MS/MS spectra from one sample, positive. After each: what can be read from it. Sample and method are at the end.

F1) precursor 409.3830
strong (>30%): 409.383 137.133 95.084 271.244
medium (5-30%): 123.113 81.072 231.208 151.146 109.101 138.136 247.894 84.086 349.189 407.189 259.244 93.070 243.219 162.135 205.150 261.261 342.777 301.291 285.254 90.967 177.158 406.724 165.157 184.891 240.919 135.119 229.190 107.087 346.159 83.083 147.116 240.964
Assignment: Ion formula probably C30H49+. Elutes at 778 s.

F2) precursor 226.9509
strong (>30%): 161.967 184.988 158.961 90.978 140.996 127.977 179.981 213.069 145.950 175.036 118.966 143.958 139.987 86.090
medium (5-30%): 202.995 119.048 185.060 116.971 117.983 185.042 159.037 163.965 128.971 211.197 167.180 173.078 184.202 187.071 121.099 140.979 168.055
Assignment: Likely inorganic or metal-containing ion. A better scan would help confirm this. Confidence 0.78. Elutes at 781 s.

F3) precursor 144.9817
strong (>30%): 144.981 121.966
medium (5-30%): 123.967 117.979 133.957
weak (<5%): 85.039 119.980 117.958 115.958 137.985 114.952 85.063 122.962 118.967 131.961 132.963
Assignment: Likely inorganic or metal-containing ion. Confidence 0.80. Elutes at 783 s.

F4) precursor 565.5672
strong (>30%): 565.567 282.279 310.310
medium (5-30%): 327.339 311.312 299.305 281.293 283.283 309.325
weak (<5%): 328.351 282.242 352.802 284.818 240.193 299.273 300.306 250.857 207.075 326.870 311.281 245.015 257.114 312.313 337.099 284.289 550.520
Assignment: Likely N-[2-(hexadecanoylamino)ethyl]octadecanamide, CCCCCCCCCCCCCCCCCC(=O)NCCNC(=O)CCCCCCCCCCCCCCC or a close isomer (C36H72N2O2, [M+H]+). Confidence 0.72. Elutes at 784 s.
Possible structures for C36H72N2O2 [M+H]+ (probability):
- N-[2-(hexadecanoylamino)ethyl]octadecanamide, CCCCCCCCCCCCCCCCCC(=O)NCCNC(=O)CCCCCCCCCCCCCCC: 72%
- not listed: 28%
Assigned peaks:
- 565.567 C36H73N2O2+ (precursor)
- 327.339 C20H43N2O+
- 310.310 C20H40NO+
- 309.325 C20H41N2+
- 299.305 C18H39N2O+
- 282.279 C18H36NO+
- 282.242 C17H32NO2+
- 281.293 C18H37N2+

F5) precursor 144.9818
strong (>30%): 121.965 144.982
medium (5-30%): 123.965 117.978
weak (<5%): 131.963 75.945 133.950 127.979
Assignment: Likely inorganic or metal-containing ion. Confidence 0.80. Elutes at 784 s.

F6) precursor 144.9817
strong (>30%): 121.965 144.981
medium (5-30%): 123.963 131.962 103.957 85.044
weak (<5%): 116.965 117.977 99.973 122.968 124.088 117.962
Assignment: Likely inorganic or metal-containing ion. Confidence 0.80. Elutes at 787 s.

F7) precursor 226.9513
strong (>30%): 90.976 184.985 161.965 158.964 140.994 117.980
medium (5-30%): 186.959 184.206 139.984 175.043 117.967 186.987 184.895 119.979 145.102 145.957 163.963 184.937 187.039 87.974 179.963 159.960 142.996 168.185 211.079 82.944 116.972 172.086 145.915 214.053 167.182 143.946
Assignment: Likely inorganic or metal-containing ion. A better scan would help confirm this. Confidence 0.78. Elutes at 789 s.

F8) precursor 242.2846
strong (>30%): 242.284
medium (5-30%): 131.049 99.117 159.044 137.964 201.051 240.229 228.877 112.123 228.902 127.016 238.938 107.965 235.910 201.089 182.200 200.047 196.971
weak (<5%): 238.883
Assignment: Ion formula probably C16H36N+. Elutes at 789 s.

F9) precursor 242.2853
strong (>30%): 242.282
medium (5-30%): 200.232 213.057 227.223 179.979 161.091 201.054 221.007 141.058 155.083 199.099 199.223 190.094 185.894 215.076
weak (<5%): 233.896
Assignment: Ion formula C16H36N+; adduct and structure open. A better scan would help confirm this. Elutes at 791 s.

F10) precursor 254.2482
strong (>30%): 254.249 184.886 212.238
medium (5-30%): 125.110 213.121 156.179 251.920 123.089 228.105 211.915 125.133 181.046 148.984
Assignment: Precursor loses C2H2O to 212.238. By mass alone: 125.133 C9H17+. Elutes at 793 s.

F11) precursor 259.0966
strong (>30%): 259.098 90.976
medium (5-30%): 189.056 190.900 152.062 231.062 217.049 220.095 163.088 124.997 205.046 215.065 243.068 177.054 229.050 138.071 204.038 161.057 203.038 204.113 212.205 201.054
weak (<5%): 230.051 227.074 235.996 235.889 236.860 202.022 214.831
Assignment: Ion formula probably C15H15O4+. Elutes at 795 s.

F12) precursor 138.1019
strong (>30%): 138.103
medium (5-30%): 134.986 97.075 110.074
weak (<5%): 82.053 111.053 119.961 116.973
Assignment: Ion formula probably C7H12N3+. A better scan would help confirm this. Elutes at 796 s.

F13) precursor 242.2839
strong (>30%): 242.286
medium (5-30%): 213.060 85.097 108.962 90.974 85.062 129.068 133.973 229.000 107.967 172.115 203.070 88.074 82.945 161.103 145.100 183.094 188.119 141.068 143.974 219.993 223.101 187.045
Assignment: Ion formula probably C16H36N+. Elutes at 797 s.

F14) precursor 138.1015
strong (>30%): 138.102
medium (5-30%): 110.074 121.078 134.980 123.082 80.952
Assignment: Ion formula probably C7H12N3+. Elutes at 797 s.

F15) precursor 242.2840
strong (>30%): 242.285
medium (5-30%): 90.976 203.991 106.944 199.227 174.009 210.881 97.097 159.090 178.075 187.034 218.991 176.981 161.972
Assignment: Ion formula probably C16H36N+. Elutes at 798 s.

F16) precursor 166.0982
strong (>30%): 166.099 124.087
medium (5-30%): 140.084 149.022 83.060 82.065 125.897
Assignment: Precursor loses C2H2O to 124.087. By mass alone: 83.060 C4H7N2+, 82.065 C5H8N+. Elutes at 800 s.

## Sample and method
Sample origin: Citrus sinensis
Mass spectrometer: maXis 4G
Preparation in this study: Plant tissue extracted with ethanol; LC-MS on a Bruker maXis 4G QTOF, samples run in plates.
Genotype: rootstock: Swingle
Strain: Hamlin
Health: Sick
Material: Leaf
Hlb disease rating: 3
Title: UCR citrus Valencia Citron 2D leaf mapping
